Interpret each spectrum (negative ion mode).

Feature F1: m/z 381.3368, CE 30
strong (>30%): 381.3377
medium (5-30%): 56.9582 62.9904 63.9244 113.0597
Tentative composition C24H45O3-. This scan alone may not settle the call. tR 12.4 min.

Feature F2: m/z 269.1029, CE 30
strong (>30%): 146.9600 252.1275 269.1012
Tentative composition C13H17O6-. This scan alone may not settle the call. The spectrum may be mixed. tR 12.4 min.

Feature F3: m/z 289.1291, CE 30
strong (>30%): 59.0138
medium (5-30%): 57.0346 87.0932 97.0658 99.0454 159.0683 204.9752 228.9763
Tentative composition C13H21O7-. The spectrum may be mixed. tR 12.5 min.
Peak assignments: 99.0454 C5H7O2-; 97.0658 C6H9O-; 59.0138 C2H3O2-; 57.0346 C3H5O-

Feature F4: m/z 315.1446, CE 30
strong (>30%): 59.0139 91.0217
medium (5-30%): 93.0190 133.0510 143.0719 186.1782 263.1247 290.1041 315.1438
Tentative composition C15H23O7-. This scan alone may not settle the call. The spectrum may be mixed. tR 12.5 min.
Peak assignments: 315.1438 C15H23O7- (precursor); 143.0719 C7H11O3-; 133.0510 C5H9O4-; 93.0190 C2H5O4-; 59.0139 C2H3O2-

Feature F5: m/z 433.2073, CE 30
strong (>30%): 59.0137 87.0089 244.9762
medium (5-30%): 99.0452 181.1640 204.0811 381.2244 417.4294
Composition C20H33O10-; not identified further. This scan alone may not settle the call. tR 12.5 min.
Peak assignments: 99.0452 C5H7O2-; 87.0089 C3H3O3-; 59.0137 C2H3O2-

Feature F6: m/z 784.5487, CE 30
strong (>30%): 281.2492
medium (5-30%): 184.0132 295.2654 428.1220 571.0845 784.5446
Ion C43H79NO9P-, likely [M-H]- of C43H80NO9P; structure open. Likely class: Glycerophospholipids. tR 12.5 min.
Chance of each structure for C43H80NO9P [M-H]-: CCCCCCCCC=CCCCCCCCC(=O)OCC(COP(=O)(O)OCCNC(C)=O)OC(=O)CCCCCCCC=CCCCCCCCC, p=18%; CCCCCCCCC=CCCCCCCCC(=O)OCC(COP(=O)(O)OCC(N)C(C)=O)OC(=O)CCCCCCCC=CCCCCCCCC, p=5%; something else, p=77%
Peak assignments: 784.5446 C43H79NO9P- (precursor); 281.2492 C18H33O2-

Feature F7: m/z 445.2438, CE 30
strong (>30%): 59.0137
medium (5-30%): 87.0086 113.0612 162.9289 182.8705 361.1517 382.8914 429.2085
Tentative composition C22H37O9-. The spectrum may be mixed. tR 12.5 min.
Peak assignments: 113.0612 C6H9O2-; 87.0086 C3H3O3-; 59.0137 C2H3O2-

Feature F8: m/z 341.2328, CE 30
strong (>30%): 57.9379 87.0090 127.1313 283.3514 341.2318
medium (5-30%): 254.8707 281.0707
Tentative composition C19H33O5-. Much of the strong signal is not assigned to this ion. The spectrum may be mixed. tR 12.5 min.

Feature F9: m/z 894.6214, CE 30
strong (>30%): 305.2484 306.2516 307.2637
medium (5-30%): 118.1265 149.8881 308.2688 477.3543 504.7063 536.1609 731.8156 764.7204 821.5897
A weak lead: PS 44:4, C50H90NO10P, [M-H]-. This scan alone may not settle the call. tR 12.5 min.
Peak assignments: 307.2637 C20H35O2-; 305.2484 C20H33O2-

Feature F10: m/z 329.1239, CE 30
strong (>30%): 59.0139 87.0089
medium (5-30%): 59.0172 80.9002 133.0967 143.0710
Tentative composition C15H21O8-. This scan alone may not settle the call. The spectrum may be mixed. tR 12.5 min.
Peak assignments: 143.0710 C7H11O3-; 87.0089 C3H3O3-; 59.0139 C2H3O2-

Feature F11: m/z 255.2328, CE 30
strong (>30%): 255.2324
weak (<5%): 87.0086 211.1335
Tentative composition C16H31O2-. This scan alone may not settle the call. tR 12.5 min.

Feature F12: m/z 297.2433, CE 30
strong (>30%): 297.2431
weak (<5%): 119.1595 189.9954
Tentative composition C18H33O3-. This scan alone may not settle the call. The spectrum may be mixed. tR 12.5 min.

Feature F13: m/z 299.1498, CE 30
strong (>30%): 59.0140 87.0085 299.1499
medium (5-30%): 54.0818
Tentative composition C15H23O6-. The spectrum may be mixed. tR 12.5 min.
Peak assignments: 299.1499 C15H23O6- (precursor); 87.0085 C3H3O3-; 59.0140 C2H3O2-

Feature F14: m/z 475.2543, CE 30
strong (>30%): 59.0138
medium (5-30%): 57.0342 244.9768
Tentative composition C23H39O10-. This scan alone may not settle the call. The spectrum may be mixed. tR 12.5 min.
Peak assignments: 59.0138 C2H3O2-; 57.0342 C3H5O-

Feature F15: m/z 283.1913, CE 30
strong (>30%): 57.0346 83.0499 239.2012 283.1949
Ion C16H27O4-, likely [M-H]- of C16H28O4; structure open. The spectrum may be mixed. tR 12.5 min.
Chance of each structure for C16H28O4 [M-H]-: 10-Hexyl-11,12-dioxatricyclo[7.2.1.01,6]dodecane-2,3-diol, CCCCCCC1OC23OC1CCC2CCC(O)C3O, p=9%; 2-cycloheptyl-2-hexylpropanedioic acid, CCCCCCC(C(=O)O)(C(=O)O)C1CCCCCC1, p=6%; 4,4-dimethyl-2-nonyl-5-oxooxolane-3-carboxylic acid, CCCCCCCCCC1OC(=O)C(C)(C)C1C(=O)O, p=4%; 2,7-dibutyloct-4-enedioic acid, CCCCC(CC=CCC(CCCC)C(=O)O)C(=O)O, p=3%; something else, p=78%
Peak assignments: 239.2012 C15H27O2- loss of CO2; 83.0499 C5H7O-; 57.0346 C3H5O-

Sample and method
Instrument: Thermo Orbitrap ID-X Tribrid
Study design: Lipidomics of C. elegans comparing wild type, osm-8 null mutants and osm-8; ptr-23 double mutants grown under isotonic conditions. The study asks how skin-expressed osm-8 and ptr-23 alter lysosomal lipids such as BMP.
Method: negative mode lipidomics, C18
Run type: pooled QC
Run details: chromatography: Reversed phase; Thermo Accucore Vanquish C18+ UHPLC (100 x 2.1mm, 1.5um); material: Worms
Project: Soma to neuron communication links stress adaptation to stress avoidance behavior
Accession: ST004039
